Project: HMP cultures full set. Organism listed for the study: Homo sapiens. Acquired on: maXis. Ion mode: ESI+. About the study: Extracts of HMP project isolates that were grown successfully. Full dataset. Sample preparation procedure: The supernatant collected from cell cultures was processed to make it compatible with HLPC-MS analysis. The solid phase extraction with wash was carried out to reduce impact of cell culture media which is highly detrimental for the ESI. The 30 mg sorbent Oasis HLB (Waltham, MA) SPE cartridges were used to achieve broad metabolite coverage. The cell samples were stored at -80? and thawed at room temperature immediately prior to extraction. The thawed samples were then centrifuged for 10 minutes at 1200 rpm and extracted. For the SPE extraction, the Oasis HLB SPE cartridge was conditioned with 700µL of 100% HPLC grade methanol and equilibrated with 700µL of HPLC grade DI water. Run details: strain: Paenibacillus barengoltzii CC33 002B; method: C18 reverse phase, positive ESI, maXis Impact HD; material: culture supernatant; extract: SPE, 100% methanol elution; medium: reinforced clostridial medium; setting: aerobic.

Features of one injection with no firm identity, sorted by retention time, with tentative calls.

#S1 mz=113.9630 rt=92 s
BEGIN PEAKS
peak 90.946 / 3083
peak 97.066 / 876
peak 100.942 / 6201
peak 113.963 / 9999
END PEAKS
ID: Probably not a sample metabolite as such: iron adduct ion, FeC2H4NO+. A better scan would help confirm this.

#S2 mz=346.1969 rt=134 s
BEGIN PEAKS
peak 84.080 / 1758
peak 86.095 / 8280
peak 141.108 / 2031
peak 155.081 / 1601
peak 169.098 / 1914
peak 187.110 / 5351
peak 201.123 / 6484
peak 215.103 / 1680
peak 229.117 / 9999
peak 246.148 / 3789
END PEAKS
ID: Tentative composition C15H28N3O6+.
Assigned peaks: 229.117: C10H17N2O4+; 215.103: C9H15N2O4+; 201.123: C9H17N2O3+; 187.110: C13H15O+; 169.098: C8H13N2O2+; 155.081: C7H11N2O2+; 84.080: C5H10N+
Candidates for C15H27N3O6 [M+H]+, with the chance of each: 20% Leu-Asp-Val, CC(C)CC(N)C(=O)NC(CC(=O)O)C(=O)NC(C(=O)O)C(C)C; 7% Ile-Asp-Val, CCC(C)C(N)C(=O)NC(CC(=O)O)C(=O)NC(C(=O)O)C(C)C; 4% Asp-Leu-Val, CC(C)CC(NC(=O)C(N)CC(=O)O)C(=O)NC(C(=O)O)C(C)C; 3% Val-Asp-Leu, CC(C)CC(NC(=O)C(CC(=O)O)NC(=O)C(N)C(C)C)C(=O)O; 66% not listed

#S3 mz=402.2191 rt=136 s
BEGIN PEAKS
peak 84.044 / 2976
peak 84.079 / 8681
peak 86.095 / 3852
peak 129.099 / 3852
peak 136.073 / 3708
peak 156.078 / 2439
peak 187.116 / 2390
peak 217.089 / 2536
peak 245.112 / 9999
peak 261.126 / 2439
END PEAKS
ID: By mass alone: 84.044 C4H6NO+. Often a marker: 84.044 (glutamate or glutamine fragment); isomers are possible.

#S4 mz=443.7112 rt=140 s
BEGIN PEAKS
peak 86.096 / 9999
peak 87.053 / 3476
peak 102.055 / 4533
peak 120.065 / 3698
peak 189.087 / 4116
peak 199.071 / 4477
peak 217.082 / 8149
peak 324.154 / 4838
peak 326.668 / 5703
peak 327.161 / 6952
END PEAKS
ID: By mass alone: 120.065 C4H10NO3+, 102.055 C4H8NO2+, 86.096 C5H12N+. Often a marker: 86.096 (leucine or isoleucine immonium); isomers are possible.

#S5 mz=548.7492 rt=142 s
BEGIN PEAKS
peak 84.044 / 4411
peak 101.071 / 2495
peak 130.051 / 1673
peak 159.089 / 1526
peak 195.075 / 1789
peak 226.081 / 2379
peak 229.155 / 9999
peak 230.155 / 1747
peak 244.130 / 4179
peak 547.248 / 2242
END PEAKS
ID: By mass alone: 101.071 C4H9N2O+, 84.044 C4H6NO+. Often a marker: 84.044 (glutamate or glutamine fragment); isomers are possible.

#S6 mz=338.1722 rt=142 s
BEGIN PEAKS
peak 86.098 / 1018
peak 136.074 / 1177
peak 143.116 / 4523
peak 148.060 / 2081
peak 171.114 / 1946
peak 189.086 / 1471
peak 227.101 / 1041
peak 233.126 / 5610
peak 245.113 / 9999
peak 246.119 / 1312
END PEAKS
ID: Not annotated.

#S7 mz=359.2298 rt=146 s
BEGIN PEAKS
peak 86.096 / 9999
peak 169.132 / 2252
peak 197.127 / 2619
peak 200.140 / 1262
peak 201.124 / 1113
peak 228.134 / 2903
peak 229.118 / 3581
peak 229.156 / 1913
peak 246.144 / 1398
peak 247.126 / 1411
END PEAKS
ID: By mass alone: 86.096 C5H12N+. Often a marker: 86.096 (leucine or isoleucine immonium); isomers are possible.

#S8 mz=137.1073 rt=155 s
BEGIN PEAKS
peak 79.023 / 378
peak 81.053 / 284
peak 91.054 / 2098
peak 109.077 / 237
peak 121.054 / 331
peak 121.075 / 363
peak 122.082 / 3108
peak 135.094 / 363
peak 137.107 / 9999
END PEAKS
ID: Ion C8H13N2+, likely [M+H]+ of C8H12N2; structure open.

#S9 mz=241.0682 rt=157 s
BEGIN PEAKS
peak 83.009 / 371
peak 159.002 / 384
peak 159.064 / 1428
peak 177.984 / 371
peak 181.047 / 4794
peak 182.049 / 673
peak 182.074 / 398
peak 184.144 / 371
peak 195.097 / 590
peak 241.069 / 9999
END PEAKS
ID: Tentatively triacetin, CC(=O)OCC(COC(C)=O)OC(C)=O or a related isomer (C9H14O6, [M+Na]+).
Assigned peaks: 241.069: C9H14NaO6+ precursor; 181.047: C7H10NaO4+ loss of C2H4O2; 159.064: C7H11O4+ loss of C2H3NaO2
Candidates for C9H14O6 [M+Na]+, with the chance of each: 43% triacetin, CC(=O)OCC(COC(C)=O)OC(C)=O; 8% dimethyl 3-acetyloxypentanedioate, COC(=O)CC(CC(=O)OC)OC(C)=O; 49% not listed

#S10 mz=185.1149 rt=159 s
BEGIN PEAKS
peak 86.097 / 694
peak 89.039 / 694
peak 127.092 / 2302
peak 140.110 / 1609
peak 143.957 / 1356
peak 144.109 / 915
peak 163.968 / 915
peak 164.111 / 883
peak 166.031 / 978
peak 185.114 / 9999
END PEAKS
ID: Unknown.

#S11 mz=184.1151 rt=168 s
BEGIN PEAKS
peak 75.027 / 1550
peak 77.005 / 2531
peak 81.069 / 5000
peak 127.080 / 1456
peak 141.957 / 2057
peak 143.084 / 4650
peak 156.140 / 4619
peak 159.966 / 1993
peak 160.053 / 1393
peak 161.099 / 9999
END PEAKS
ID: Tentative composition C10H18NS+. A better scan would help confirm this. Much of the strong signal is not assigned to this ion.

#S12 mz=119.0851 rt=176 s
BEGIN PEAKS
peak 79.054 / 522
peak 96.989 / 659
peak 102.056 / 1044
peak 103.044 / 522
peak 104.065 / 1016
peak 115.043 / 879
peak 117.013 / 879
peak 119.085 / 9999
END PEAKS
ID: Tentative composition C9H11+. A better scan would help confirm this.

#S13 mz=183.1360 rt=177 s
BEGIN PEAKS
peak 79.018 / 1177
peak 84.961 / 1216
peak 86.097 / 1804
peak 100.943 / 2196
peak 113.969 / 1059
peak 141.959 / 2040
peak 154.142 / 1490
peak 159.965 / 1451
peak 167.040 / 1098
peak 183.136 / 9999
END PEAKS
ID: Not annotated.

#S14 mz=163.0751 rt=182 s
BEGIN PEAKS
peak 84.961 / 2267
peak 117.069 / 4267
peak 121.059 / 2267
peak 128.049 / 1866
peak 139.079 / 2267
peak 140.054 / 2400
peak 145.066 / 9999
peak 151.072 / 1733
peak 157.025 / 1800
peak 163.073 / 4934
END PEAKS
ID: Ion C10H11O2+, likely [M+H]+ of C10H10O2; structure open.

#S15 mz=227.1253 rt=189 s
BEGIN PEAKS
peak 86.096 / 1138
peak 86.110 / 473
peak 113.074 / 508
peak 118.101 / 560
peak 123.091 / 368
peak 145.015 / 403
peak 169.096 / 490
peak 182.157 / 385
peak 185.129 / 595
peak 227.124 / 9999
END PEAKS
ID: By mass alone: 123.091 C7H11N2+, 86.096 C5H12N+. Often a marker: 86.096 (leucine or isoleucine immonium); isomers are possible.

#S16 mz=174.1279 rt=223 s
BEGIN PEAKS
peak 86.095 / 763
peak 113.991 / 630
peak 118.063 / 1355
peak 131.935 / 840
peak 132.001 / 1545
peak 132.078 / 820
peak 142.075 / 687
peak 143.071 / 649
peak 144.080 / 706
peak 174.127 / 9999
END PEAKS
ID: Ion C12H16N+, likely [M+H]+ of C12H15N; structure open.

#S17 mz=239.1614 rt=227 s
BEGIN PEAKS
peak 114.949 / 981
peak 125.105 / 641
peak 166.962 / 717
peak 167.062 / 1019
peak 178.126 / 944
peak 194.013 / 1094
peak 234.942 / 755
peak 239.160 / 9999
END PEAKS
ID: Tentative composition C12H24NaO3+. This ion alone may not settle the call.

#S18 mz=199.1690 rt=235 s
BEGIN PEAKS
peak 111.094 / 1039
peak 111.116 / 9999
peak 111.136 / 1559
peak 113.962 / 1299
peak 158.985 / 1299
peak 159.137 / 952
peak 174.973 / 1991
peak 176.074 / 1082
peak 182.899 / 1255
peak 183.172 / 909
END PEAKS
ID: Ion C12H23O2+, likely [M+H]+ of C12H22O2; structure open.
Assigned peaks: 159.137: C9H19O2+ loss of C3H4; 111.116: C8H15+ loss of C4H8O2

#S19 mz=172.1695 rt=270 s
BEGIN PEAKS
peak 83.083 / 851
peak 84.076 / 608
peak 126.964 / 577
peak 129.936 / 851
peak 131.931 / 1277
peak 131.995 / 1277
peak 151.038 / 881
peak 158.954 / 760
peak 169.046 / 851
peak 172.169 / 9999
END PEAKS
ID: Tentative composition C10H22NO+.

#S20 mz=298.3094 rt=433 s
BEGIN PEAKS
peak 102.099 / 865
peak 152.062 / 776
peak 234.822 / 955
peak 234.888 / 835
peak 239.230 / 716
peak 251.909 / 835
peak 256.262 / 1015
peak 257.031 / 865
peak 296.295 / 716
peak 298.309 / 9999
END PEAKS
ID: Tentative composition C19H40NO+. A better scan would help confirm this.

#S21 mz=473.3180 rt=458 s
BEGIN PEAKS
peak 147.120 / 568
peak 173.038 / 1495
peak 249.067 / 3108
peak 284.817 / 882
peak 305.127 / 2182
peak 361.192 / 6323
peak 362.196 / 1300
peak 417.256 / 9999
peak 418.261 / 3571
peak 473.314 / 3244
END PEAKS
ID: Ion C29H46O3P+, likely [M+H]+ of C29H45O3P; structure open. Class: Benzene and substituted derivatives.
Assigned peaks: 473.314: C29H46O3P+ precursor; 417.256: C25H38O3P+ loss of C4H8; 361.192: C21H30O3P+; 305.127: C17H22O3P+; 249.067: C13H14O3P+
Candidates for C29H45O3P [M+H]+, with the chance of each: 25% CC(C)(C)c1ccc(OP(C)(=O)Oc2ccc(C(C)(C)C)cc2C(C)(C)C)c(C(C)(C)C)c1; 14% bis(2,4-ditert-butylphenyl) methyl phosphite, COP(Oc1ccc(C(C)(C)C)cc1C(C)(C)C)Oc1ccc(C(C)(C)C)cc1C(C)(C)C; 11% Cc1cc(C(C)(C)C)c(OP(O)Oc2ccc(C(C)(C)C)cc2C(C)(C)C)c(C(C)(C)C)c1; 50% not listed

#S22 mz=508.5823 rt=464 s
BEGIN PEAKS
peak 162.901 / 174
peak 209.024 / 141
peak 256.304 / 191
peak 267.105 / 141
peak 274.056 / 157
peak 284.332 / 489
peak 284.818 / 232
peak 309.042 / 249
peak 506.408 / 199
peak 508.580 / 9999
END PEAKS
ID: Tentative composition C35H74N+.

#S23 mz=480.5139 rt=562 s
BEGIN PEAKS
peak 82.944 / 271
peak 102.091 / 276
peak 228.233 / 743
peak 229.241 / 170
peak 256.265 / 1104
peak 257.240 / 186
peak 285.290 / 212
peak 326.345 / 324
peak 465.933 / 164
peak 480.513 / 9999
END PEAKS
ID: Tentative composition C32H66NO+.
